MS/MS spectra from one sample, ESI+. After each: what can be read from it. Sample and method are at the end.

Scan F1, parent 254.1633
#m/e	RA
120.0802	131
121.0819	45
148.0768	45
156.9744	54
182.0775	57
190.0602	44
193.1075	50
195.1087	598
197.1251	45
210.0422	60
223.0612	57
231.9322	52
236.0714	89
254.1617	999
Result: By mass alone: 120.0802 C8H10N+. Commonly read as 120.0802 (phenylalanine immonium), though other structures fit. RT = 0.7 min

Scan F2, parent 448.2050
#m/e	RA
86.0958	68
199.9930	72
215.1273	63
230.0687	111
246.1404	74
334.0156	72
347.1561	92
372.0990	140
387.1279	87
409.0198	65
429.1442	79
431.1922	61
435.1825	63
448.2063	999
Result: By mass alone: 86.0958 C5H12N+. Commonly read as 86.0958 (leucine or isoleucine immonium), though other structures fit. RT = 1.7 min

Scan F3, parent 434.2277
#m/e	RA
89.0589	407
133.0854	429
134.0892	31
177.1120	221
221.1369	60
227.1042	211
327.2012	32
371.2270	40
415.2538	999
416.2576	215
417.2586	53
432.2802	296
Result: By mass alone: 133.0854 C6H13O3+, 89.0589 C4H9O2+. Commonly read as 133.0854 (polyethylene glycol unit), 89.0589 (polyethylene glycol unit), though other structures fit. RT = 2.7 min

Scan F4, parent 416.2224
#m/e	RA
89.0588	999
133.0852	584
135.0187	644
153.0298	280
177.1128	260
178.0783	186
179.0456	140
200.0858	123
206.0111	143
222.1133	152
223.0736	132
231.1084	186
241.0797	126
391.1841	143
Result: By mass alone: 133.0852 C6H13O3+, 89.0588 C4H9O2+. Commonly read as 133.0852 (polyethylene glycol unit), 89.0588 (polyethylene glycol unit), though other structures fit. RT = 2.9 min

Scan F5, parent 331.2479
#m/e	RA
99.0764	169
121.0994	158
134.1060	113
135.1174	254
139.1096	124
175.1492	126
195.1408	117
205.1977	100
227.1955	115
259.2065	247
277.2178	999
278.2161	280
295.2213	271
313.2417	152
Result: No annotation. RT = 4.0 min

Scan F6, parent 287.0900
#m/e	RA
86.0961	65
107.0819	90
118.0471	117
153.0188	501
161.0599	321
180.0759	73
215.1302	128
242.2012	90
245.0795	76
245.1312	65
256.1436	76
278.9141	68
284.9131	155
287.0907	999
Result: Precursor loses C2H2O to 245.0795. By mass alone: 86.0961 C5H12N+. RT = 4.7 min

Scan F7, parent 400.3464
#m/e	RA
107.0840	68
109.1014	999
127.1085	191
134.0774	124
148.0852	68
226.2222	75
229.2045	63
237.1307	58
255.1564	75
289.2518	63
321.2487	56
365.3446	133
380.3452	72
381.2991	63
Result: By mass alone: 109.1014 C8H13+. RT = 7.8 min

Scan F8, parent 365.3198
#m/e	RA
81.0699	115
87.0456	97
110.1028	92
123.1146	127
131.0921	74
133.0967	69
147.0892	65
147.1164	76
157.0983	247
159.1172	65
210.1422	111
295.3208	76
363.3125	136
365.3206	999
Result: Ion formula probably C27H41+. This ion alone may not settle the call. RT = 9.3 min

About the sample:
Source: Homo sapiens
Mass spectrometer: maXis
Study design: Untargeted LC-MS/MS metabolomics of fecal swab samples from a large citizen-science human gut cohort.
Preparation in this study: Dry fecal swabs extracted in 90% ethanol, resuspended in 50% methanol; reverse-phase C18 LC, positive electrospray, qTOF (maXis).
Clinical group: healthy
Extract: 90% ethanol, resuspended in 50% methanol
Material: feces
Dataset: AmericanGut3K dataset
